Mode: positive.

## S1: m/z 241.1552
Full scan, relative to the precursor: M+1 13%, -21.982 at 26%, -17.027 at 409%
• 65.9534 → 32
• 125.1077 → 683 [C7H13N2+ (C5H8O3 lost)]
• 126.0918 → 136 [C7H12NO+ (C5H9NO2 lost)]
• 171.1133 → 1000 [C8H15N2O2+ (C4H6O lost)]
• 172.0974 → 67 [C8H14NO3+ (C4H7N lost)]
• 217.9524 → 73
• 225.9325 → 149
• 234.9628 → 34
• 235.9635 → 304
• 236.9612 → 35
• 241.1556 → 803 [C12H21N2O3+ (precursor)]
Identity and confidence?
Ion formula probably C12H21N2O3+. Confidence 0.64. Elutes at 15.9 min. CE 40.

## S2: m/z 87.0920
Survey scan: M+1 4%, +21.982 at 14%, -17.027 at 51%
• 66.9622 → 59
• 70.0653 → 1000 [C4H8N+ (NH3 lost)]
• 87.0916 → 199 [C4H11N2+ (precursor)]
Which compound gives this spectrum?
C4H11N2+; most likely C4H10N2 as [M+H]+. No structure assigned. A better scan would help confirm this. Confidence 0.79. Elutes at 15.9 min. CE 40.
Candidates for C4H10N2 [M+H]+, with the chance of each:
- 2-methylprop-1-ene-1,1-diamine, CC(C)=C(N)N (9%)
- 1-imino-2-methylpropan-2-amine, CC(C)(N)C=N (3%)
- but-3-ene-1,1-diamine, C=CCC(N)N (3%)
- 2-(methylideneamino)propan-2-amine, C=NC(C)(C)N (3%)
- pyrrolidin-3-amine, NC1CCNC1 (3%)
- none of these (79%)

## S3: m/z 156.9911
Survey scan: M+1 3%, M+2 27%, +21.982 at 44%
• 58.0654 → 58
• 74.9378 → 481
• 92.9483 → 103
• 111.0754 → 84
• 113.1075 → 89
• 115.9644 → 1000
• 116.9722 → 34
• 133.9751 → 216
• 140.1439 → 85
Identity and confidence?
Reads as inorganic or metal-containing ion. Confidence 0.80. Elutes at 15.9 min. CE 40.

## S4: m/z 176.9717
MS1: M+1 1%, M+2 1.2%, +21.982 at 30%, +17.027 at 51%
• 98.9845 → 318
• 158.9611 → 1000 [CH5O5P2+ (H2O lost)]
• 176.9717 → 510 [CH7O6P2+ (precursor)]
What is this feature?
Tentatively Medronic acid, O=P(O)(O)CP(=O)(O)O (CH6O6P2, [M+H]+). Class: Organic phosphonic acids and derivatives. Confidence 0.54. Elutes at 15.9 min. CE 40.
Candidates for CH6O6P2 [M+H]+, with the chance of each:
- Medronic acid, O=P(O)(O)CP(=O)(O)O (54%)
- none of these (46%)

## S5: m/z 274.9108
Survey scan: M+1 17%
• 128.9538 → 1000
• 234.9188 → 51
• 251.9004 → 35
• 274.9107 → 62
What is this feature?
Reads as inorganic or metal-containing ion. Confidence 0.80. Elutes at 15.9 min. CE 40.

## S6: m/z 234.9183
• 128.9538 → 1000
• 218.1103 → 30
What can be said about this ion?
Reads as inorganic or metal-containing ion. A better scan would help confirm this. Confidence 0.78. Elutes at 15.9 min. CE 40.

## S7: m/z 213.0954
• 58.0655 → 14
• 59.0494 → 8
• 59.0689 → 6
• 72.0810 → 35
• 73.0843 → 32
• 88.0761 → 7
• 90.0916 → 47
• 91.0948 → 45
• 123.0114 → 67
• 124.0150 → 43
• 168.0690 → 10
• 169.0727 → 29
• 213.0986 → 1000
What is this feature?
By mass alone: 90.0916 C4H12NO+, 88.0761 C4H10NO+, 59.0494 C3H7O+, 58.0655 C3H8N+. Formula: undetermined. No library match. The spectrum may be mixed. Elutes at 15.8 min. CE 40.

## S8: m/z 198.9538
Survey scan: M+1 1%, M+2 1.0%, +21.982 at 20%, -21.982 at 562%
• 69.0702 → 57
• 111.1172 → 26
• 116.9618 → 26
• 180.9429 → 154 [CH4NaO5P2+ (H2O lost)]
• 194.8947 → 26
• 198.9537 → 1000 [CH6NaO6P2+ (precursor)]
What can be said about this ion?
Likely Medronic acid, O=P(O)(O)CP(=O)(O)O (CH6O6P2, [M+Na]+). Class: Organic phosphonic acids and derivatives. Confidence 0.80. Elutes at 15.8 min. CE 40.
Candidates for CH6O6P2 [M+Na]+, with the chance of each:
- Medronic acid, O=P(O)(O)CP(=O)(O)O (80%)
- none of these (20%)

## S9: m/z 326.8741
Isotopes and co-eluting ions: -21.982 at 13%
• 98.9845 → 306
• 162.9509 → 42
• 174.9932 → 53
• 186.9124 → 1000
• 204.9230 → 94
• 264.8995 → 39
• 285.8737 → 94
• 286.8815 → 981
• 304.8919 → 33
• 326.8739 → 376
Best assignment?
Reads as inorganic or metal-containing ion. Confidence 0.80. Elutes at 15.9 min. CE 40.

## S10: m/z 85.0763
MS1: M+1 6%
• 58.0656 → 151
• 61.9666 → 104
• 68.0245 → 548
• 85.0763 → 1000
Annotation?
Ion formula probably C4H9N2+. Possibly formed in the source. Elutes at 15.9 min. CE 40.

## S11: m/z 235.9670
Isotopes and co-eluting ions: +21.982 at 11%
• 149.0602 → 97
• 159.0662 → 96
• 176.9752 → 80
• 177.0544 → 100
• 200.9297 → 117 [C5H2BrN2O2+ (H2O + NH3 lost)]
• 218.9405 → 1000 [C5H4BrN2O3+ (NH3 lost)]
• 229.0632 → 122
• 235.9676 → 225 [C5H7BrN3O3+ (precursor)]
Which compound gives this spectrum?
Ion formula probably C5H7BrN3O3+. Confidence 0.53. Elutes at 15.9 min. CE 40.

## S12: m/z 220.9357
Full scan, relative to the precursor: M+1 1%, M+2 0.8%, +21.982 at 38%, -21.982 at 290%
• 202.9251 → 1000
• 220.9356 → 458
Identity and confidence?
Reads as inorganic or metal-containing ion. Confidence 0.65. Elutes at 15.9 min. CE 40.

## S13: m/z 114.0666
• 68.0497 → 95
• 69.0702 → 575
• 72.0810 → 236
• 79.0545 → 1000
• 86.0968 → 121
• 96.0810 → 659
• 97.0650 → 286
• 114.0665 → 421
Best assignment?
Ion formula probably C4H8N3O+. The spectrum may be mixed. Elutes at 15.8 min. CE 40.

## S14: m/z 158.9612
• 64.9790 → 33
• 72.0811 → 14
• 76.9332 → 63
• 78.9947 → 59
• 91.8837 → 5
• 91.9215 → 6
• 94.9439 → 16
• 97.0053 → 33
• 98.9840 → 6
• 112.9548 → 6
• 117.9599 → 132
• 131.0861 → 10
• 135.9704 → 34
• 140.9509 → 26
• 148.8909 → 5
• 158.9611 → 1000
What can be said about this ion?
Ion formula probably CH5O5P2+. Possibly formed in the source. Elutes at 15.8 min. CE 40.

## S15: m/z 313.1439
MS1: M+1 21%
• 91.0545 → 1000 [C7H7+]
• 149.0238 → 384 [C8H5O3+ (C11H16O lost)]
• 193.1340 → 74
Which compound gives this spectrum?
Likely Benzyl butyl phthalate, CCCCOC(=O)c1ccccc1C(=O)OCc1ccccc1 or a close isomer (C19H20O4, [M+H]+). Class: Benzene and substituted derivatives. Confidence 0.86. Elutes at 15.9 min. CE 40.
Candidates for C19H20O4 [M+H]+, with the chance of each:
- Benzyl butyl phthalate, CCCCOC(=O)c1ccccc1C(=O)OCc1ccccc1 (86%)
- none of these (14%)

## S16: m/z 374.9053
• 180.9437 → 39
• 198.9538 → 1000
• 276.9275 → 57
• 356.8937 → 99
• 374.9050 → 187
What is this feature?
Reads as inorganic or metal-containing ion. Confidence 0.80. The spectrum may be mixed. Elutes at 15.8 min. CE 40.

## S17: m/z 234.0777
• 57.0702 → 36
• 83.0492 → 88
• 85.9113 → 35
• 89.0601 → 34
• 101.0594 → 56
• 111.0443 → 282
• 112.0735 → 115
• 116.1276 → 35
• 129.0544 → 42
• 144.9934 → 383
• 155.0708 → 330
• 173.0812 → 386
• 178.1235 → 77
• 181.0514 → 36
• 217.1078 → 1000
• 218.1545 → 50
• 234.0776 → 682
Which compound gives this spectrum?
Ion formula probably C7H17NNaO4S+. The spectrum may be mixed. Elutes at 15.8 min. CE 40.

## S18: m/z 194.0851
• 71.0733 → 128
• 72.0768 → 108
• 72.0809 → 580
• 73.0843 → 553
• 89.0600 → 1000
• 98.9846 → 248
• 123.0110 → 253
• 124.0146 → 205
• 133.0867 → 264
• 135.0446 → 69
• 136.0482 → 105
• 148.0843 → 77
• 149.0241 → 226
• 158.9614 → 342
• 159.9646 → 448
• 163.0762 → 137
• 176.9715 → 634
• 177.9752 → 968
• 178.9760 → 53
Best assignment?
Composition C7H16NO3S+; not identified further. This ion alone may not settle the call. Much of the strong signal is not assigned to this ion. The spectrum may be mixed. Elutes at 15.8 min. CE 40.

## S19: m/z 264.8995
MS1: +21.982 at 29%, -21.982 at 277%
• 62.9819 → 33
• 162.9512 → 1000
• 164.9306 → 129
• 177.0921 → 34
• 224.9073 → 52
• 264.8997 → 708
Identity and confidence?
Reads as inorganic or metal-containing ion. Confidence 0.80. Elutes at 15.9 min. CE 40.

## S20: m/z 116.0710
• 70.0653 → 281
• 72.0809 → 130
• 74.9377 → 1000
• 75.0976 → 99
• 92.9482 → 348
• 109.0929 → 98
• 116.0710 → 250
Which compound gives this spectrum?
Composition C5H10NO2+; not identified further. Possibly formed in the source. Much of the strong signal is not assigned to this ion. The spectrum may be mixed. Elutes at 15.9 min. CE 40.

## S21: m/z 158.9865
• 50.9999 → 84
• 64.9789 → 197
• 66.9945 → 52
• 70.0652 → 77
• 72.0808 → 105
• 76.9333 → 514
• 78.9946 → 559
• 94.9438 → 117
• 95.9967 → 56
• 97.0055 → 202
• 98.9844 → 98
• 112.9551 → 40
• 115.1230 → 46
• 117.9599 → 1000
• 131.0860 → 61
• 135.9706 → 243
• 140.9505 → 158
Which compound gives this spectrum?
Reads as inorganic or metal-containing ion. Confidence 0.80. The spectrum may be mixed. Elutes at 15.8 min. CE 40.

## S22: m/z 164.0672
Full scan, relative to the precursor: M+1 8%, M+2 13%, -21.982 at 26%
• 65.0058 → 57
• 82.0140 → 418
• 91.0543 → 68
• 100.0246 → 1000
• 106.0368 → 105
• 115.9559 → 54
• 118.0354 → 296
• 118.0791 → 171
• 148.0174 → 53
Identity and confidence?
Probably not a sample metabolite as such: magnesium adduct ion, MgC6H10N3O+. Confidence 0.82. Elutes at 15.9 min. CE 40.

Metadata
Mass spectrometer: Thermo Q Exactive HF-X Orbitrap
Study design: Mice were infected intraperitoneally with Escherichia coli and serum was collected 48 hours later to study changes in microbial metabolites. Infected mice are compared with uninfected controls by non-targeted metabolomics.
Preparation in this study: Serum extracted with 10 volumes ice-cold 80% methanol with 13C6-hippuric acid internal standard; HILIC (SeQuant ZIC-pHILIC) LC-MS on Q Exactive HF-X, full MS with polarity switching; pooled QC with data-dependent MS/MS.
Run type: pooled QC
Method: positive ion data-dependent MS/MS
Sample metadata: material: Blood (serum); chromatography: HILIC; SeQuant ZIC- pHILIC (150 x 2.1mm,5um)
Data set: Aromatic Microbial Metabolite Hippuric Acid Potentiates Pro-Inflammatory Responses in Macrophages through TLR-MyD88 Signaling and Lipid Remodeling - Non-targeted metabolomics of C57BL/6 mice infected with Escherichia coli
